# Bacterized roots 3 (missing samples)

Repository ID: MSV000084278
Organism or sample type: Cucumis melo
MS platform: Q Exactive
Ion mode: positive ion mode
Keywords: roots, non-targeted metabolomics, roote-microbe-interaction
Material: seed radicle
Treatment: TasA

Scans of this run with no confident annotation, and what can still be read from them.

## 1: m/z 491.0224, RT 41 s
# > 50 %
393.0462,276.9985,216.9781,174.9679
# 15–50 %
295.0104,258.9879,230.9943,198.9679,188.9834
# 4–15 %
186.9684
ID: Neutral losses: H3PO4 to 393.0462.

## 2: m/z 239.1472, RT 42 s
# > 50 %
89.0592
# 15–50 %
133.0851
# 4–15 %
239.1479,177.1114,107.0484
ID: Likely pentaethylene glycol, OCCOCCOCCOCCOCCO (C10H22O6, [M+H]+). Likely class: Organooxygen compounds. Estimated probability 0.89.
Ranked candidates for C10H22O6 [M+H]+: pentaethylene glycol, OCCOCCOCCOCCOCCO, p=89% | not listed, p=11%
Peak formulas, by exact mass: 89.0592 C4H9O2+ | 107.0484 C7H7O+ | 133.0851 C6H13O3+ | 177.1114 C8H17O4+ loss of C2H6O2 | 239.1479 precursor

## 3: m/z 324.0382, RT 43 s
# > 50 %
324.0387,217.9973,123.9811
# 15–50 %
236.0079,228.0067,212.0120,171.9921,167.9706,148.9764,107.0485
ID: Likely iron adduct ion: FeC12H16N2O5+. Estimated probability 0.53.

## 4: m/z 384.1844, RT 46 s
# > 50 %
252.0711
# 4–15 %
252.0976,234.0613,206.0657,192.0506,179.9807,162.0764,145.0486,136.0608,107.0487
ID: Ion formula probably C15H30NO10+. This ion alone may not settle the call.

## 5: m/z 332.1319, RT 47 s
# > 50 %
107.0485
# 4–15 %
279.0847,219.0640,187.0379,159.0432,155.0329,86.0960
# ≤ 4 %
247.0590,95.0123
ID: Ion formula probably C14H22NO8+. Estimated probability 0.75.
Peak formulas, by exact mass: 107.0485 C7H7O+ | 155.0329 C7H7O4+ | 159.0432 C10H7O2+ | 187.0379 C11H7O3+ | 219.0640 C12H11O4+ | 279.0847 C14H15O6+ loss of 2 H2O + NH3

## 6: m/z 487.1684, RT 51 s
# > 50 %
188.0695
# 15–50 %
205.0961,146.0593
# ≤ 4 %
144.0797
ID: Formula candidates: C24H27N2O9+ 0.62. If C24H27N2O9+: main product ions: 205.0961 C11H13N2O2+, 188.0695 C11H10NO2+, 146.0593 C9H8NO+.

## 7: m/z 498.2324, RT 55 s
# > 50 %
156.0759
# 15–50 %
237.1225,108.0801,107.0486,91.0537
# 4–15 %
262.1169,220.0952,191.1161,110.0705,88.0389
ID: By mass alone: 156.0759 C6H10N3O2+, 110.0705 C5H8N3+, 108.0801 C7H10N+, 107.0486 C7H7O+, 91.0537 C7H7+, 88.0389 C3H6NO2+.

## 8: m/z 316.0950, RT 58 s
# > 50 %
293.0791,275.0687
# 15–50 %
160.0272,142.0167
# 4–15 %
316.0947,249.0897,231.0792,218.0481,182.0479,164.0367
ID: Likely calcium adduct ion: CaC16H20O4+. Estimated probability 0.86.

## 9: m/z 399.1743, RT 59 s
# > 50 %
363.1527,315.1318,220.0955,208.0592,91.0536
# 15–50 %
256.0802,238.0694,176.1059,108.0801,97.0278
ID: Likely metal adduct ion. Estimated probability 0.61.

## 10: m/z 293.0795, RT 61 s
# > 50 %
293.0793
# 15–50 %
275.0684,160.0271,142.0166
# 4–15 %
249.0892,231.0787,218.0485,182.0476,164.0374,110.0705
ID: Likely calcium adduct ion: CaC12H17N2O4+. Estimated probability 0.71.

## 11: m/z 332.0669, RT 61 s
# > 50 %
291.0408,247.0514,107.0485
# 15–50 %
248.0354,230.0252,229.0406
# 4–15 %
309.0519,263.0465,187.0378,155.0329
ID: Likely iron adduct ion: FeC14H18N3O3+. Estimated probability 0.68.

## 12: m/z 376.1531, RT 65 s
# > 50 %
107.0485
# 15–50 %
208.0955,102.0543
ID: Formula candidates: C23H22NO4+ 0.27; C18H27NNaO4S+ 0.11. By mass alone: 107.0485 C7H7O+, 102.0543 C4H8NO2+.

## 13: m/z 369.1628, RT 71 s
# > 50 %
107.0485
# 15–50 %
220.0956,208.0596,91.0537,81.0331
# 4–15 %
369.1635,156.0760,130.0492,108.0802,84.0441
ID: Likely formula C17H24N2O7 ([M+H]+, ion C17H25N2O7+). Estimated probability 0.85.
Peak formulas, by exact mass: 81.0331 C5H5O+ | 84.0441 C4H6NO+ | 91.0537 C7H7+ | 107.0485 C7H7O+ | 108.0802 C7H10N+ | 130.0492 C5H8NO3+ | 208.0596 C10H10NO4+ | 220.0956 C12H14NO3+ | 369.1635 precursor

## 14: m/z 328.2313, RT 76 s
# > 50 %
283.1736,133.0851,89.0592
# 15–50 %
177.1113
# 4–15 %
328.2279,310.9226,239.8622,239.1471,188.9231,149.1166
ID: [M+NH4]+ of C14H30O7; best candidate, uncertain: CCOCCOCCOCCOCCOCCOCCO. Likely class: Organooxygen compounds. Estimated probability 0.62.
Ranked candidates for C14H30O7 [M+NH4]+: CCOCCOCCOCCOCCOCCOCCO, p=62% | not listed, p=38%
Peak formulas, by exact mass: 89.0592 C4H9O2+ | 133.0851 C6H13O3+ | 149.1166 C7H17O3+ | 177.1113 C8H17O4+ | 239.1471 C10H23O6+ loss of C4H11NO | 283.1736 C12H27O7+ loss of C2H7N | 328.2279 precursor

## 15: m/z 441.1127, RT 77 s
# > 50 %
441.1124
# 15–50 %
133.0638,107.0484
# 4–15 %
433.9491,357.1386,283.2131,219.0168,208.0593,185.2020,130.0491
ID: By mass alone: 130.0491 C5H8NO3+, 107.0484 C7H7O+.

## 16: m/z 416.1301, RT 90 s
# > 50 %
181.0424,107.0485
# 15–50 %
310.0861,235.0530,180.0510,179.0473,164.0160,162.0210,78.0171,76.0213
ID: By mass alone: 107.0485 C7H7O+.

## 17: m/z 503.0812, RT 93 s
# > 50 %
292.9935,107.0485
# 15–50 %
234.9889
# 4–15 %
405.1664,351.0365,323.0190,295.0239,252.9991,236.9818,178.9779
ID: Neutral losses: C6H12O6 to 323.0190, C12H20O10 to 178.9779. By mass alone: 107.0485 C7H7O+.

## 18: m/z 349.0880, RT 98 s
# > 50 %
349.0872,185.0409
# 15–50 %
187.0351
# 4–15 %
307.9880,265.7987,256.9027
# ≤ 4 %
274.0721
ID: Tentatively O=C(O)C=Cc1ccccc1OC1OC(CO)C(O)C(O)C1O or a related isomer (C15H18O8, [M+Na]+). Estimated probability 0.60.
Ranked candidates for C15H18O8 [M+Na]+: Coumaroyl Hexoside, O=C(C=Cc1ccc(O)cc1)OC1OC(CO)C(O)C(O)C1O, p=12% | O=C(O)C=Cc1ccc(OC2OC(CO)C(O)C(O)C2O)cc1, p=8% | O=C(C=Cc1ccccc1O)OC1OC(CO)C(O)C(O)C1O, p=6% | O=C(O)C=Cc1ccccc1OC1OC(CO)C(O)C(O)C1O, p=3% | not listed, p=71%
Peak formulas, by exact mass: 185.0409 C6H10NaO5+ | 187.0351 C9H8NaO3+ | 349.0872 precursor

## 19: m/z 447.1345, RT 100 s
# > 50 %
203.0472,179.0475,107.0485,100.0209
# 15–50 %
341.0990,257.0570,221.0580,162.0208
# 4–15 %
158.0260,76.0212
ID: Formula candidates: C25H23N2O4S+ 0.57. The first would be C25H22N2O4S as [M+H]+. If C25H23N2O4S+: fragments: 162.0208 C5H8NO3S+, 158.0260 C6H8NO2S+, 107.0485 C7H7O+, 100.0209 C4H6NS+, 76.0212 C2H6NS+.

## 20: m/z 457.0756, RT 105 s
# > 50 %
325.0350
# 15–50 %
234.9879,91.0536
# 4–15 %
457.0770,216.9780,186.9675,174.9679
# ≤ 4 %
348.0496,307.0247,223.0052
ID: Neutral losses: C5H8O4 to 325.0350. By mass alone: 91.0536 C7H7+.

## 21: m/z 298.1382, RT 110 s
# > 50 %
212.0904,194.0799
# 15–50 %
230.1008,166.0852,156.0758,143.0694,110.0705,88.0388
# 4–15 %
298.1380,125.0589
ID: Formula candidates: C13H20N3O5+ 0.74. The first would be C13H19N3O5 as [M+H]+. If C13H20N3O5+: assigned ions: 230.1008 C10H16NO5+, 212.0904 C10H14NO4+, 194.0799 C10H12NO3+, 166.0852 C9H12NO2+, 156.0758 C6H10N3O2+, 143.0694 C7H11O3+, 125.0589 C7H9O2+, 110.0705 C5H8N3+, 88.0388 C3H6NO2+.

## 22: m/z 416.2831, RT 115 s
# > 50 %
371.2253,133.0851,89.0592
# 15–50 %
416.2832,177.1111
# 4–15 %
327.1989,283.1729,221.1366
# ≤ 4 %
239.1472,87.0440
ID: Likely formula C18H38O9 ([M+NH4]+, ion C18H42NO9+). Likely class: Organooxygen compounds. Estimated probability 0.84.
Ranked candidates for C18H38O9 [M+NH4]+: 3,6,9,12,15,18,21,24-octaoxahexacosan-1-ol, CCOCCOCCOCCOCCOCCOCCOCCOCCO, p=41% | not listed, p=59%
Peak formulas, by exact mass: 89.0592 C4H9O2+ | 133.0851 C6H13O3+ | 177.1111 C8H17O4+ | 221.1366 C10H21O5+ | 283.1729 C12H27O7+ | 327.1989 C14H31O8+ loss of C4H11NO | 371.2253 C16H35O9+ loss of C2H7N | 416.2832 precursor

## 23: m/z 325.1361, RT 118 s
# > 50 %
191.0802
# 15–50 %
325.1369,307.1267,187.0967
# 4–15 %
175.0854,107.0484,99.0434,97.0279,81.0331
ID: [M+H]+ of C15H20N2O6; best candidate, uncertain: Quinoxalinedione + 2Methyl +, Cc1cc2[nH]c(=O)c(=O)n(CC(O)C(O)C(O)CO)c2cc1C. A better scan would help confirm this. Estimated probability 0.51.
Ranked candidates for C15H20N2O6 [M+H]+: Quinoxalinedione + 2Methyl +, Cc1cc2[nH]c(=O)c(=O)n(CC(O)C(O)C(O)CO)c2cc1C, p=51% | not listed, p=49%
Peak formulas, by exact mass: 81.0331 C5H5O+ | 97.0279 C5H5O2+ | 99.0434 C5H7O2+ | 107.0484 C7H7O+ | 175.0854 C10H11N2O+ | 191.0802 C10H11N2O2+ | 307.1267 C15H19N2O5+ loss of H2O | 325.1369 precursor

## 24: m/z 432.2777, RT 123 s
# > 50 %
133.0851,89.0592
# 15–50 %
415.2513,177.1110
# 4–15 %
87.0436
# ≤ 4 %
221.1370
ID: Likely Nonaethylene glycol, OCCOCCOCCOCCOCCOCCOCCOCCOCCO (C18H38O10, [M+NH4]+). Likely class: Organooxygen compounds. Estimated probability 0.88.
Ranked candidates for C18H38O10 [M+NH4]+: Nonaethylene glycol, OCCOCCOCCOCCOCCOCCOCCOCCOCCO, p=88% | not listed, p=12%
Peak formulas, by exact mass: 87.0436 C4H7O2+ | 89.0592 C4H9O2+ | 133.0851 C6H13O3+ | 177.1110 C8H17O4+ | 415.2513 C18H39O10+ loss of NH3

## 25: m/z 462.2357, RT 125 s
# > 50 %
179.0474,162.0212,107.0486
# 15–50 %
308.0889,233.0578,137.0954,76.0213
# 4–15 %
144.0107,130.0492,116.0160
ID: By mass alone: 137.0954 C9H13O+, 130.0492 C5H8NO3+, 107.0486 C7H7O+.

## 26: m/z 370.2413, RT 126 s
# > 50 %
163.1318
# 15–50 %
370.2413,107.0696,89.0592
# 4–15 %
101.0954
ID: Ion formula probably C16H36NO8+. This ion alone may not settle the call. Estimated probability 0.77.
Peak formulas, by exact mass: 89.0592 C4H9O2+ | 101.0954 C6H13O+ | 107.0696 C4H11O3+ | 163.1318 C8H19O3+ | 370.2413 precursor

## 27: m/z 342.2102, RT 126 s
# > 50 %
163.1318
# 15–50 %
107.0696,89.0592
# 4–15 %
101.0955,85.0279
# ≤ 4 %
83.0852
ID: [M+NH4]+ of C14H28O8; probably CCCCOCCOCCOC1OC(CO)C(O)C(O)C1O or a near isomer. Likely class: Organooxygen compounds. Estimated probability 0.74.
Ranked candidates for C14H28O8 [M+NH4]+: CCCCOCCOCCOC1OC(CO)C(O)C(O)C1O, p=74% | not listed, p=26%
Peak formulas, by exact mass: 85.0279 C4H5O2+ | 89.0592 C4H9O2+ | 101.0955 C6H13O+ | 107.0696 C4H11O3+ | 163.1318 C8H19O3+

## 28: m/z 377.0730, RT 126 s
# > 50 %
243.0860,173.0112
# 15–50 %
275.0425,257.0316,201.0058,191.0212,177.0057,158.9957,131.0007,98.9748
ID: Not annotated.

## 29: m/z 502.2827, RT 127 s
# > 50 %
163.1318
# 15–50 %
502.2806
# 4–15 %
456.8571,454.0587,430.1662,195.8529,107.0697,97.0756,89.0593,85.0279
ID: Ion formula probably C21H44NO12+. Estimated probability 0.68.
Peak formulas, by exact mass: 85.0279 C4H5O2+ | 89.0593 C4H9O2+ | 107.0697 C4H11O3+ | 163.1318 C8H19O3+ | 502.2806 precursor

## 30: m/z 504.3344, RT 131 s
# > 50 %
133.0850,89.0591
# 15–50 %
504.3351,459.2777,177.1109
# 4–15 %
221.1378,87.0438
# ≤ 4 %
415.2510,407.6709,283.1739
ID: [M+NH4]+ of C22H46O11; best candidate, uncertain: CCOCCOCCOCCOCCOCCOCCOCCOCCOCCOCCO. Likely class: Organooxygen compounds. Estimated probability 0.64.
Ranked candidates for C22H46O11 [M+NH4]+: CCOCCOCCOCCOCCOCCOCCOCCOCCOCCOCCO, p=64% | OCCOCCOCCOCCOCCCCOCCOCCOCCOCCOCCO, p=3% | not listed, p=33%
Peak formulas, by exact mass: 87.0438 C4H7O2+ | 89.0591 C4H9O2+ | 133.0850 C6H13O3+ | 177.1109 C8H17O4+ | 221.1378 C10H21O5+ | 459.2777 C20H43O11+ loss of C2H7N | 504.3351 precursor
